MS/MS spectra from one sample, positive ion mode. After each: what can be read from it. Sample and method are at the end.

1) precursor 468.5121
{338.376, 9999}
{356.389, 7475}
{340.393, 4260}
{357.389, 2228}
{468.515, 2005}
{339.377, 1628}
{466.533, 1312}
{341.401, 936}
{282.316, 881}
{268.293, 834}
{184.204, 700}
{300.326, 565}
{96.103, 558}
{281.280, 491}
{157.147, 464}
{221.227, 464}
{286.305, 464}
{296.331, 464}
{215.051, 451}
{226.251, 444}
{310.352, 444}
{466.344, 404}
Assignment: Ion formula probably C31H66NO+. Eluted at 620 s.

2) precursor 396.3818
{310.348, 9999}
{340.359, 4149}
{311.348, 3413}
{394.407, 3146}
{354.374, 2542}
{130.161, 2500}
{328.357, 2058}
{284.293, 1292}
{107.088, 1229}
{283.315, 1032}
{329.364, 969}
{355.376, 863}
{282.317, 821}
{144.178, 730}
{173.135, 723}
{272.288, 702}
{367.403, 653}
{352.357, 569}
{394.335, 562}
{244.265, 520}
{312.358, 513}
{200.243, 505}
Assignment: Ion formula probably C25H50NO2+. Eluted at 585 s.
Fragment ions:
- m/z 354.374 C23H48NO+ (C2H2O lost)
- m/z 340.359 C22H46NO+ (C3H4O lost)
- m/z 328.357 C21H46NO+ (C4H4O lost)
- m/z 310.348 C21H44N+ (C4H6O2 lost)
- m/z 282.317 C19H40N+ (C6H10O2 lost)
- m/z 244.265 C15H34NO+ (C10H16O lost)

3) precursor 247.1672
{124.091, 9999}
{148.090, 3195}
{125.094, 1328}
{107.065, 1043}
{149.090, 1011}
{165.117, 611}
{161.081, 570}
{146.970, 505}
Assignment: Ion formula probably C12H19N6+. This scan alone may not settle the call. Much of the strong signal is not assigned to this ion. Eluted at 586 s.

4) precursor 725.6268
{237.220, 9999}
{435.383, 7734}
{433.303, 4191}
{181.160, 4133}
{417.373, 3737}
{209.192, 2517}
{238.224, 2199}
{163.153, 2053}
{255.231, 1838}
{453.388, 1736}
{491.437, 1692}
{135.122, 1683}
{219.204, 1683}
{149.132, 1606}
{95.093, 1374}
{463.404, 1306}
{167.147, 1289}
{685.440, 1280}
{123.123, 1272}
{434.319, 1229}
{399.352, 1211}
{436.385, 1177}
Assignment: Ion formula probably C44H85O7+. Eluted at 604 s.

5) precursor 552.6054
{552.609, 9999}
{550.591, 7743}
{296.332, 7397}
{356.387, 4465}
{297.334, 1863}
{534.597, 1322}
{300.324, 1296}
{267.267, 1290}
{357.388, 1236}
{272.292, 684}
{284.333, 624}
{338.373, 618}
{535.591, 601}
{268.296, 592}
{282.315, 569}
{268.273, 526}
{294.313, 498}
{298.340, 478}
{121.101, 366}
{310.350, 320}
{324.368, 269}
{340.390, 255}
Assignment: Composition C37H78NO+; not identified further. This scan alone may not settle the call. Eluted at 600 s.

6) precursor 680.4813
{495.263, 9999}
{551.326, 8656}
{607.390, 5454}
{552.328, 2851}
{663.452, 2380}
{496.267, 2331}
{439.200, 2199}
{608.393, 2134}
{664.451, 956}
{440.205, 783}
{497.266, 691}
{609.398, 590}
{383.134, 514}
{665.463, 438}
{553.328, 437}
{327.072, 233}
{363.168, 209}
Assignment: Composition C42H67NO4P+; not identified further. This scan alone may not settle the call. Eluted at 615 s.

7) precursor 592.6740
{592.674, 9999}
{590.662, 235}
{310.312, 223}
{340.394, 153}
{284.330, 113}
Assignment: C41H86N+; most likely C41H85N as [M+H]+. No structure assigned. Eluted at 575 s.

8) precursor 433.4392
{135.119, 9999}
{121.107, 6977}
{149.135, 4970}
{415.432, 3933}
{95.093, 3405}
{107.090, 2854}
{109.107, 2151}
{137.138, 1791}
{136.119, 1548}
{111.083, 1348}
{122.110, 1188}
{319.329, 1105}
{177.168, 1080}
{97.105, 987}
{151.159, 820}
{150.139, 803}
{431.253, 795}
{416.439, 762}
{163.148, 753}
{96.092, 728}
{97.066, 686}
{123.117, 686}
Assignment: Ion formula probably C30H57O+. Much of the strong signal is not assigned to this ion. Eluted at 575 s.

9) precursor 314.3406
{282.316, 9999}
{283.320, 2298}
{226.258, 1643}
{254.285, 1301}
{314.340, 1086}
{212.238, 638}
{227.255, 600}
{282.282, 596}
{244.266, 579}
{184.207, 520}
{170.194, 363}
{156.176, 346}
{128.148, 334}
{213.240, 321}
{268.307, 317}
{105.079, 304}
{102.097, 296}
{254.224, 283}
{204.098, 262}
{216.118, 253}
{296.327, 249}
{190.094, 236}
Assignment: Ion formula probably C20H44NO+. This scan alone may not settle the call. Eluted at 585 s.
Fragment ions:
- m/z 314.340 precursor
- m/z 282.316 C19H40N+ (CH4O lost)
- m/z 254.285 C17H36N+ (C3H8O lost)
- m/z 244.266 C15H34NO+ (C5H10 lost)
- m/z 212.238 C14H30N+ (C6H14O lost)
- m/z 184.207 C12H26N+ (C8H18O lost)

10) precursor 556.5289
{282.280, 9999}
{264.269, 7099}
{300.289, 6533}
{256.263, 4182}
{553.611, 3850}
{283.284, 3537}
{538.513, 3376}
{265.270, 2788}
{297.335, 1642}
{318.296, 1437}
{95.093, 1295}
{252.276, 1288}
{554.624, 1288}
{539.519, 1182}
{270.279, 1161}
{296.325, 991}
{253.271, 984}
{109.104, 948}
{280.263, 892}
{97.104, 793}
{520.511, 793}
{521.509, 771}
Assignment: A weak lead: Cer 34:0;O3, C34H69NO4, [M+H]+. Eluted at 570 s.

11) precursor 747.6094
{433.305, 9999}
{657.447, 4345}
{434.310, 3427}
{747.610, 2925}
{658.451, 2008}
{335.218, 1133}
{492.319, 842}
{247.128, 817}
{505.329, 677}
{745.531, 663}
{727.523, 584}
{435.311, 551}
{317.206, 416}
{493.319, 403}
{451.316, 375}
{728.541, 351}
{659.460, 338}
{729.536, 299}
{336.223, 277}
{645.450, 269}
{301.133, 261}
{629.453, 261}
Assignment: Ion formula probably C44H84NaO7+. Another ion of the same compound would help confirm this. Much of the strong signal is not assigned to this ion. Eluted at 608 s.

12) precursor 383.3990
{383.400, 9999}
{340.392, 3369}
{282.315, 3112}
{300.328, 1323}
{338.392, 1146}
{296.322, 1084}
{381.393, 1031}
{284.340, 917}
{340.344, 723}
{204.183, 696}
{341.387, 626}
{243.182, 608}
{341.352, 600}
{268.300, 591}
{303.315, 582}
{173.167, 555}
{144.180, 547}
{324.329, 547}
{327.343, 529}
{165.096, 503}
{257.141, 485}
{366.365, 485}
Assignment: Ion formula probably C24H51N2O+. This scan alone may not settle the call. Eluted at 571 s.

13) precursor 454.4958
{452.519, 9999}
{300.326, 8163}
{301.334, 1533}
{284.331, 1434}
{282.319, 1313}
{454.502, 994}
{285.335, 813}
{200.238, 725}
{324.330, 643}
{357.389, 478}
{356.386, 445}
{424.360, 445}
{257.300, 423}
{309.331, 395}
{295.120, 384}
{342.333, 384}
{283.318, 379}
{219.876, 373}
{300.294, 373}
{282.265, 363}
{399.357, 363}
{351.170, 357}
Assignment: Ion formula probably C30H64NO+. This scan alone may not settle the call. Eluted at 622 s.

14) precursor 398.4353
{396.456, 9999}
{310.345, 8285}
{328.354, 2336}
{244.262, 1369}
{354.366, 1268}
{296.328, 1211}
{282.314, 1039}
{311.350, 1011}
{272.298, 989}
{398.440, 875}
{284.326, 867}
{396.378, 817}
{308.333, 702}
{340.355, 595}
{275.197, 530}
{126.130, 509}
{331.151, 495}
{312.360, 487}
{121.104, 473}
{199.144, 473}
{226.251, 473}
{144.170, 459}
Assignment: Ion formula probably C26H56NO+. This scan alone may not settle the call. Eluted at 589 s.

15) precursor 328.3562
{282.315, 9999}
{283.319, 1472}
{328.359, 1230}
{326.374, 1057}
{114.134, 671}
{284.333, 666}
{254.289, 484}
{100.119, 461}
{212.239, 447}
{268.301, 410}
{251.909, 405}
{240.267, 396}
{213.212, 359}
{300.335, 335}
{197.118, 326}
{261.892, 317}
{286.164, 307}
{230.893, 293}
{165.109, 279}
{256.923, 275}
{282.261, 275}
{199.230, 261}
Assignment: C21H46NO+; most likely C21H45NO as [M+H]+. No structure assigned. This scan alone may not settle the call. Eluted at 604 s.
Fragment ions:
- m/z 328.359 precursor
- m/z 284.333 C19H42N+ (C2H4O lost)
- m/z 282.315 C19H40N+ (C2H6O lost)
- m/z 268.301 C18H38N+ (C3H8O lost)
- m/z 212.239 C14H30N+ (C7H16O lost)

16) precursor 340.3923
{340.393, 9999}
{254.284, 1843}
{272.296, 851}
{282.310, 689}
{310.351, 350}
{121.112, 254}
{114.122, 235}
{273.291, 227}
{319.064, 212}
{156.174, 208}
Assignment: Composition C23H50N+; not identified further. This scan alone may not settle the call. Eluted at 625 s.

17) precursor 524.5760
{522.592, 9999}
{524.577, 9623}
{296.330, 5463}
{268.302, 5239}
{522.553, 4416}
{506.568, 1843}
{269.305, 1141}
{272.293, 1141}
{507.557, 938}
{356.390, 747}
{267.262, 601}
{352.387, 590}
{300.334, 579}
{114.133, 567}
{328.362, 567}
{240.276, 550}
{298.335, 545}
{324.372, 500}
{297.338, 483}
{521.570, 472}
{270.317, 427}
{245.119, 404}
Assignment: Ion formula probably C35H74NO+. This scan alone may not settle the call. Eluted at 597 s.

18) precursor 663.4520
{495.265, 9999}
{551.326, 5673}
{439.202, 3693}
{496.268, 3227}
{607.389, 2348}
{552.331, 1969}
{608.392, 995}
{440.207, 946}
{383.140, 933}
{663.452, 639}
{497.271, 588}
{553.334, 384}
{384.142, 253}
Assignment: Ion formula probably C42H64O4P+. Another ion of the same compound would help confirm this. Eluted at 613 s.

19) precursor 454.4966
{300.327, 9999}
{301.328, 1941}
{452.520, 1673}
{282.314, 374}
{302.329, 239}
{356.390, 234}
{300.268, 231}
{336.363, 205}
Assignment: Ion formula probably C30H64NO+. Eluted at 581 s.
Fragment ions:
- m/z 300.327 C19H42NO+ (C11H22 lost)

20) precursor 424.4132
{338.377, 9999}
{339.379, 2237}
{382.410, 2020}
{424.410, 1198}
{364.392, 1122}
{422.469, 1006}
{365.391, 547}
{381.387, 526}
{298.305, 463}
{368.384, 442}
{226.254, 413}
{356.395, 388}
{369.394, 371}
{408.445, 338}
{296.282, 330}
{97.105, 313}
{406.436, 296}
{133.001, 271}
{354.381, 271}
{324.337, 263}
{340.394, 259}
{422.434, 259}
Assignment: Composition C27H54NO2+; not identified further. This scan alone may not settle the call. Eluted at 620 s.

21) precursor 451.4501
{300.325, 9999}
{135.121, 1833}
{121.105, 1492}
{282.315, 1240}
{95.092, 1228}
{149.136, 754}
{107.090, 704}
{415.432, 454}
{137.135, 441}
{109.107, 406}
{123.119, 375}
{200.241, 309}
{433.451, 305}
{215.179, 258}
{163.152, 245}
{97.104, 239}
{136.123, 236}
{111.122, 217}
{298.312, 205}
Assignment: Ion formula probably C30H59O2+. This scan alone may not settle the call. Much of the strong signal is not assigned to this ion. Eluted at 577 s.

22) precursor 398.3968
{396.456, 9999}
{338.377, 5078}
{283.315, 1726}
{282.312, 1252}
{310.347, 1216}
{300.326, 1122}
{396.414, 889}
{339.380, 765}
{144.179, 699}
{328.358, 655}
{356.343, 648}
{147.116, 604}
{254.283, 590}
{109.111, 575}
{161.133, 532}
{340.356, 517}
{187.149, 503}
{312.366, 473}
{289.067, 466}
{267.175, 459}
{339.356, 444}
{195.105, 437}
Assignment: Ion formula probably C25H52NO2+. This scan alone may not settle the call. Much of the strong signal is not assigned to this ion. Eluted at 604 s.

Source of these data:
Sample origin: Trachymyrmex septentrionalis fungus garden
MS platform: maXis
Extract: dichloromethane:methanol 2:1
Time: day 4
Treatment: Trichoderma sp. JKS1884
Material: fungus garden
Project: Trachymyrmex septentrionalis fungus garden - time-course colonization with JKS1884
